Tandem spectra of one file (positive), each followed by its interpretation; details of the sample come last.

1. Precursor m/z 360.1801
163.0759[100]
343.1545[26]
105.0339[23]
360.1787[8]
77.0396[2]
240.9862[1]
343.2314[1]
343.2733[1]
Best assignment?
Tentatively Di(propylene glycol) dibenzoate, CC(COCC(C)OC(=O)c1ccccc1)OC(=O)c1ccccc1 or a related isomer (C20H22O5, [M+NH4]+). Estimated probability 0.58. It comes off at 1.0 min.
Assigned peaks: 105.0339 C7H5O+; 163.0759 C10H11O2+; 343.1545 C20H23O5+ (loss of NH3); 360.1787 precursor
Chance of each structure for C20H22O5 [M+NH4]+: Di(propylene glycol) dibenzoate, CC(COCC(C)OC(=O)c1ccccc1)OC(=O)c1ccccc1, p=40%; 3-(3-benzoyloxypropoxy)propyl benzoate, O=C(OCCCOCCCOC(=O)c1ccccc1)c1ccccc1, p=8%; 2-(2-benzoyloxypropoxy)propyl benzoate, CC(COC(=O)c1ccccc1)OCC(C)OC(=O)c1ccccc1, p=4%; 2-(1-benzoyloxypropan-2-yloxy)propyl benzoate, CC(COC(=O)c1ccccc1)OC(C)COC(=O)c1ccccc1, p=3%; not listed, p=45%

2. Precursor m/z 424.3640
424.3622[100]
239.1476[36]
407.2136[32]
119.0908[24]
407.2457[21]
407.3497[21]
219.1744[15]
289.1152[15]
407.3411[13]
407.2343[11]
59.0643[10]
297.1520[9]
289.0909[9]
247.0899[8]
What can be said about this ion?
[M+NH4]+ of C22H46O6; probably Laureth-5, CCCCCCCCCCCCOCCOCCOCCOCCOCCO or a near isomer. It comes off at 1.0 min.

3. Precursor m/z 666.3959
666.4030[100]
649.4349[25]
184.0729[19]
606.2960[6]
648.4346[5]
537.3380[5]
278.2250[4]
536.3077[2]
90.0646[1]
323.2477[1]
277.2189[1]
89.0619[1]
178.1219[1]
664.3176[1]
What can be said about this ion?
Best ion formula, uncertain: C32H61NO11P+. It comes off at 1.0 min.

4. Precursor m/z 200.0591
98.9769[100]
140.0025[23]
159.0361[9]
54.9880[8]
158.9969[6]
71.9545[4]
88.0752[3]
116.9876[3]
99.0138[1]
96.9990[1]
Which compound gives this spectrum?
Probably not a sample metabolite as such: calcium adduct ion, CaC7H14NO3+. Estimated probability 0.58. It comes off at 1.0 min.

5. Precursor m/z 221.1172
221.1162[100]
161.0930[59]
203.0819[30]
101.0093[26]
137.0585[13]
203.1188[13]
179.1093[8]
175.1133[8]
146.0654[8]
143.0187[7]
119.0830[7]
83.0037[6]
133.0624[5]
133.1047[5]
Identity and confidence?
Best ion formula, uncertain: C13H17O3+. Some main peaks are unassigned, so the spectrum may be mixed. It comes off at 1.0 min.

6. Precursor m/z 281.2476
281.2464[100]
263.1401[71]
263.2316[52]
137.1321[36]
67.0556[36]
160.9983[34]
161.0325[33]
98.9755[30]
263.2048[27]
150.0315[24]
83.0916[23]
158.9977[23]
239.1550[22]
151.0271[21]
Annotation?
By mass alone: 67.0556 C5H7+. It comes off at 1.0 min.

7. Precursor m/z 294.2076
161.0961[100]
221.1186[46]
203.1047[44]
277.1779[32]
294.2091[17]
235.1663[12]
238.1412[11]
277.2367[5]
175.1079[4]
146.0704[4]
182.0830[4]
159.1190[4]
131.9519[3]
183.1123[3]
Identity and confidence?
The ion is C17H28NO3+. A better scan would help confirm this. Estimated probability 0.93. It comes off at 1.0 min.
Assigned peaks: 161.0961 C11H13O+; 221.1186 C13H17O3+ (loss of C4H11N); 294.2091 precursor

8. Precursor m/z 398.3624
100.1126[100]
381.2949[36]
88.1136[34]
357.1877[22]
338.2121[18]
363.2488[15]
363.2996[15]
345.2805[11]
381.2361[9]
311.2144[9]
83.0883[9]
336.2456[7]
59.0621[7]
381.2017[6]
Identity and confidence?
The ion is C24H48NO3+. It comes off at 1.0 min.

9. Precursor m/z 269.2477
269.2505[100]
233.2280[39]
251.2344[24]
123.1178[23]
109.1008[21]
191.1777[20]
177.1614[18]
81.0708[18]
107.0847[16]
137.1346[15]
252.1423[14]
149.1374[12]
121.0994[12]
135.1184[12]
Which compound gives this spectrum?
Mass differences fit 2 H2O to 233.2280. By mass alone: 123.1178 C9H15+, 81.0708 C6H9+. It comes off at 1.1 min.

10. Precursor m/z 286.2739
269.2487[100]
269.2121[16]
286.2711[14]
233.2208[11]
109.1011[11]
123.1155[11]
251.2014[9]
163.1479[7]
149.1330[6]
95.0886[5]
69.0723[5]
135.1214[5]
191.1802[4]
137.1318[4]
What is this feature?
Best ion formula, uncertain: C17H36NO2+. This ion alone may not settle the call. Estimated probability 0.86. It comes off at 1.1 min.
Assigned peaks: 109.1011 C8H13+; 149.1330 C11H17+; 191.1802 C14H23+ (loss of C3H13NO2); 269.2487 C17H33O2+ (loss of NH3); 286.2711 precursor

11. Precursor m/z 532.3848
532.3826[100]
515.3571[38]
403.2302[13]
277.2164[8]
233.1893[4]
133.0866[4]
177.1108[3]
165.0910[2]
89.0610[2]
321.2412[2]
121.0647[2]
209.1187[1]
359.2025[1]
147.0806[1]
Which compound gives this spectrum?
[M+NH4]+ of C28H50O8; best candidate, uncertain: CC(C)(C)CC(C)(C)c1ccc(OCCOCCOCCOCCOCCOCCOCCO)cc1. Estimated probability 0.67. It comes off at 1.1 min.
Assigned peaks: 121.0647 C8H9O+; 165.0910 C10H13O2+; 233.1893 C16H25O+; 277.2164 C18H29O2+; 403.2302 C20H35O8+; 515.3571 C28H51O8+ (loss of NH3); 532.3826 precursor
Chance of each structure for C28H50O8 [M+NH4]+: CC(C)(C)CC(C)(C)c1ccc(OCCOCCOCCOCCOCCOCCOCCO)cc1, p=67%; CCCCCC(C)(C)c1ccc(OCCOCCOCCOCCOCCOCCOCCO)cc1, p=5%; CCCCCCCCc1ccc(OCCOCCOCCOCCOCCOCCOCCO)cc1, p=4%; not listed, p=24%

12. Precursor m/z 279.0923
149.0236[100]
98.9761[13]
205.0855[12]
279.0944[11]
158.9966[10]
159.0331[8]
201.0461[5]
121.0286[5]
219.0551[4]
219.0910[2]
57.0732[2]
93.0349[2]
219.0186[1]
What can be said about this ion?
The ion is C18H16OP+. Some main peaks are unassigned, so the spectrum may be mixed. It comes off at 1.1 min.

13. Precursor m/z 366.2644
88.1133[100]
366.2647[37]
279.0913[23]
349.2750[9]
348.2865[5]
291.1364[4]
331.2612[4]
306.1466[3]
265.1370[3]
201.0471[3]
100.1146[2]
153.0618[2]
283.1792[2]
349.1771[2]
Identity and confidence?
By mass alone: 88.1133 C5H14N+. Ranked ion formulas (unconfirmed): C21H36NO4+ (score 0.16, explains 32%). It comes off at 1.1 min.

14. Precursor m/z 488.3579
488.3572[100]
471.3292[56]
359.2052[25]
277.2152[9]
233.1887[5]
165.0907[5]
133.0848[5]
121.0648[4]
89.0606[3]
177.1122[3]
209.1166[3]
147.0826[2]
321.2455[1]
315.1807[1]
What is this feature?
Tentatively CC(C)(C)CC(C)(C)c1ccc(OCCOCCOCCOCCOCCOCCO)cc1 or a related isomer (C26H46O7, [M+NH4]+). Likely class: Benzene and substituted derivatives. Estimated probability 0.53. It comes off at 1.1 min.
Assigned peaks: 121.0648 C8H9O+; 165.0907 C10H13O2+; 209.1166 C12H17O3+; 233.1887 C16H25O+; 359.2052 C18H31O7+; 471.3292 C26H47O7+ (loss of NH3); 488.3572 precursor
Chance of each structure for C26H46O7 [M+NH4]+: CC(C)(C)CC(C)(C)c1ccc(OCCOCCOCCOCCOCCOCCO)cc1, p=46%; not listed, p=54%

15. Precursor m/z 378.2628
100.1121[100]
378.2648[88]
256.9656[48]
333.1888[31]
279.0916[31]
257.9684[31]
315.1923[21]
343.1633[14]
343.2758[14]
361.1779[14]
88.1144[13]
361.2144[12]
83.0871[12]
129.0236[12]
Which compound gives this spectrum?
Best ion formula, uncertain: C22H36NO4+. A better scan would help confirm this. It comes off at 1.1 min.

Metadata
Source: Mus musculus
Enos background: +/+
Genotype: db/m
Material: kidney
Health: control
Study: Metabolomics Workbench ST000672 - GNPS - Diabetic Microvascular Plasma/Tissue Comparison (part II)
